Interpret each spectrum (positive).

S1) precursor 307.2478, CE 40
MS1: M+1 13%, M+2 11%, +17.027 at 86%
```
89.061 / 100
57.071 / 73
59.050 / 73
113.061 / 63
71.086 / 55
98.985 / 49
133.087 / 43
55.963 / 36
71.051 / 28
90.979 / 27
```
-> Tentatively CCCCCCCCOCCOCCOCCOCCO (C16H34O5, [M+H]+). Retention time: 53 s.
Structure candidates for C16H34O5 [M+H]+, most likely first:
- CCCCCCCCOCCOCCOCCOCCO 61%
- something else 39%
Annotated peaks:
- 133.087 C6H13O3+ (C10H22O2 lost)
- 113.061 C6H9O2+ (C10H26O3 lost)
- 89.061 C4H9O2+
- 71.086 C5H11+
- 71.051 C4H7O+
- 59.050 C3H7O+
- 57.071 C4H9+

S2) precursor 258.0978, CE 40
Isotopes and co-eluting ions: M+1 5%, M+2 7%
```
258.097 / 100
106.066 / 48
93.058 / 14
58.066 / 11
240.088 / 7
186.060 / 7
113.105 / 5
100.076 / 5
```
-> Candidate ion formulas, none certain: C11H16NO6+ 0.60. The first would be C11H15NO6 as [M+H]+. Under C11H16NO6+: fragments: 240.088 C11H14NO5+, 106.066 C7H8N+, 100.076 C5H10NO+, 58.066 C3H8N+. Losses from the precursor: H2O to 240.088. Retention time: 53 s.

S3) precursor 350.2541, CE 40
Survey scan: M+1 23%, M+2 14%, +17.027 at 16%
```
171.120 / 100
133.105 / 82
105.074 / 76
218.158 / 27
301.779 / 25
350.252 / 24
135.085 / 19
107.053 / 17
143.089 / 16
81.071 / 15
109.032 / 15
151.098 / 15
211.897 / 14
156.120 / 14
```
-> Small ions: 151.098 C6H15O4+, 81.071 C6H9+. Retention time: 54 s.

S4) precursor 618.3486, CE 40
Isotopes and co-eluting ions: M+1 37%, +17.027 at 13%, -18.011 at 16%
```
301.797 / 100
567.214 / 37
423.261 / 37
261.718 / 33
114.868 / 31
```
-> The ion is C30H52NO12+. A better scan would help confirm this. Much of the strong signal is not assigned to this ion. Retention time: 54 s.

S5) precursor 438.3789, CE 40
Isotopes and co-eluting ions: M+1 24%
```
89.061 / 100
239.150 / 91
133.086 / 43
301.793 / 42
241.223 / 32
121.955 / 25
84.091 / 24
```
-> Likely formula C23H48O6 ([M+NH4]+, ion C23H52NO6+). Class: Organooxygen compounds. A better scan would help confirm this. Retention time: 54 s.
Structure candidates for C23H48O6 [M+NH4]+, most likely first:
- 2-[2-[2-[2-(2-tridecoxyethoxy)ethoxy]ethoxy]ethoxy]ethanol, CCCCCCCCCCCCCOCCOCCOCCOCCOCCO 30%
- CCCCCCCCCCCC(C)OCCOCCOCCOCCOCCO (in silico) 3%
- something else 67%
Annotated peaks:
- 239.150 C10H23O6+ (C13H29N lost)

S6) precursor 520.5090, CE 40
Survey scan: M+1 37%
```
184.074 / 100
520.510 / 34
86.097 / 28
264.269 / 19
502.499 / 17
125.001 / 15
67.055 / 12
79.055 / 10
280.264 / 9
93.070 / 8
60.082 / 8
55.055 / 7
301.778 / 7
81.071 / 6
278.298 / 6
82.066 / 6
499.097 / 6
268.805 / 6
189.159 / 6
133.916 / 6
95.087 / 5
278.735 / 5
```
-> Small ions: 93.070 C7H9+, 86.097 C5H12N+, 82.066 C5H8N+, 81.071 C6H9+, 79.055 C6H7+. Retention time: 55 s.

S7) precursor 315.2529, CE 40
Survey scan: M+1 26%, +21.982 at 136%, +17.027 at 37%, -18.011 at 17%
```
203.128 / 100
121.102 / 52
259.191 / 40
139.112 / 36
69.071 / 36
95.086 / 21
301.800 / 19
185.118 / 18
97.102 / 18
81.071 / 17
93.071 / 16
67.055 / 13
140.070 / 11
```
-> Tentatively Dibutyl sebacate, CCCCOC(=O)CCCCCCCCC(=O)OCCCC (C18H34O4, [M+H]+). Retention time: 55 s.
Structure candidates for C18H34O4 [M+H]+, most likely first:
- Dibutyl sebacate, CCCCOC(=O)CCCCCCCCC(=O)OCCCC 69%
- 1-O-butyl 10-O-(2-methylpropyl) decanedioate, CCCCOC(=O)CCCCCCCCC(=O)OCC(C)C 4%
- something else 27%
Annotated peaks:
- 203.128 C10H19O4+ (C8H16 lost)
- 185.118 C10H17O3+ (C8H18O lost)
- 139.112 C9H15O+ (C9H20O3 lost)
- 121.102 C9H13+ (C9H22O4 lost)
- 97.102 C7H13+
- 95.086 C7H11+
- 93.071 C7H9+
- 81.071 C6H9+
- 69.071 C5H9+
- 67.055 C5H7+

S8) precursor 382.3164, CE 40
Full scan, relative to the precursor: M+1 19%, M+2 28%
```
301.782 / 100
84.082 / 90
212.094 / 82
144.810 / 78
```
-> Best ion formula, uncertain: C19H44NO6+. A better scan would help confirm this. Retention time: 55 s.

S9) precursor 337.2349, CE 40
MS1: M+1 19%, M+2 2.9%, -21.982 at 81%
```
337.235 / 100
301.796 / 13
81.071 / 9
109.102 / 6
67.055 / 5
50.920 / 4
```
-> The ion is C18H34NaO4+. This ion alone may not settle the call. Retention time: 55 s.
Annotated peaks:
- 337.235 C18H34NaO4+ precursor
- 109.102 C8H13+
- 81.071 C6H9+
- 67.055 C5H7+

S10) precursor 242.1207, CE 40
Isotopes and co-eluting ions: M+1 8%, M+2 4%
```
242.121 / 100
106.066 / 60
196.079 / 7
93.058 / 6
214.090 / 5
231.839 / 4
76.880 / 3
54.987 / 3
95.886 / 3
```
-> Likely formula C12H19NO2S ([M+H]+, ion C12H20NO2S+). A better scan would help confirm this. Retention time: 56 s.
Annotated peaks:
- 242.121 C12H20NO2S+ precursor
- 196.079 C10H14NOS+ (C2H6O lost)
- 106.066 C7H8N+ (C5H12O2S lost)

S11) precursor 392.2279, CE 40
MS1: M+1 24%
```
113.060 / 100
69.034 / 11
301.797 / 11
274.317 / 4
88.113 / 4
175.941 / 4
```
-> Tentatively C=C(C)C(=O)OCCOCCOCCOCCOCCOC(=O)C(=C)C or a related isomer (C18H30O8, [M+NH4]+). Retention time: 56 s.
Structure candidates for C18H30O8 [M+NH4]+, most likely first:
- C=C(C)C(=O)OCCOCCOCCOCCOCCOC(=O)C(=C)C 30%
- C=C(C)C(=O)OC(C)OCCOCCOCCOC(C)OC(=O)C(=C)C 3%
- something else 67%
Annotated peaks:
- 113.060 C6H9O2+
- 69.034 C4H5O+

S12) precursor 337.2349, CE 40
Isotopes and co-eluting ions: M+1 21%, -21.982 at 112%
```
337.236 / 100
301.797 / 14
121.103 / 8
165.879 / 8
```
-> Best ion formula, uncertain: C18H34NaO4+. This ion alone may not settle the call. Retention time: 60 s.

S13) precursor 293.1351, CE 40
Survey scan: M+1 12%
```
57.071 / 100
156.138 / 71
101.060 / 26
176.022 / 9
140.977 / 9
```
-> Small ions: 101.060 C5H9O2+, 57.071 C4H9+. Retention time: 60 s.

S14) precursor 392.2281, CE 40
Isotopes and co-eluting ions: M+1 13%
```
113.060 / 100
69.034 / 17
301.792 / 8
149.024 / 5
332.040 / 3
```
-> Tentatively C=C(C)C(=O)OCCOCCOCCOCCOCCOC(=O)C(=C)C or a related isomer (C18H30O8, [M+NH4]+). Retention time: 61 s.
Structure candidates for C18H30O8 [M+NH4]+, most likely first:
- C=C(C)C(=O)OCCOCCOCCOCCOCCOC(=O)C(=C)C 37%
- something else 63%
Annotated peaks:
- 149.024 C8H5O3+
- 113.060 C6H9O2+
- 69.034 C4H5O+

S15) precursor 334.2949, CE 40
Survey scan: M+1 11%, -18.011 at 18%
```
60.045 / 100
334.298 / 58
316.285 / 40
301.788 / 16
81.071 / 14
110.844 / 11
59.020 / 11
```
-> Best ion formula, uncertain: C18H40NO4+. Retention time: 62 s.
Annotated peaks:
- 334.298 C18H40NO4+ precursor
- 81.071 C6H9+
- 60.045 C2H6NO+

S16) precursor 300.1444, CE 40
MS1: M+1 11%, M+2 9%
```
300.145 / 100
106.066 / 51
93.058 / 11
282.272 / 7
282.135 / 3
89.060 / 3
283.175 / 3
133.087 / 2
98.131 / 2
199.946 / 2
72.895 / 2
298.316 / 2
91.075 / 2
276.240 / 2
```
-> Best ion formula, uncertain: C14H22NO6+. The call may need more than this one scan. Retention time: 63 s.
Annotated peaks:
- 300.145 C14H22NO6+ precursor
- 282.135 C14H20NO5+ (H2O lost)
- 133.087 C6H13O3+ (C8H9NO3 lost)
- 106.066 C7H8N+ (C7H14O6 lost)
- 93.058 C6H7N+•
- 89.060 C4H9O2+

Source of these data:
Sample origin: Homo sapiens
MS platform: Thermo Q Exactive HF hybrid Orbitrap
Run details: material: A549 cells; strain: A549; treatment: mock infection (DMEM only); time: 4 days
Data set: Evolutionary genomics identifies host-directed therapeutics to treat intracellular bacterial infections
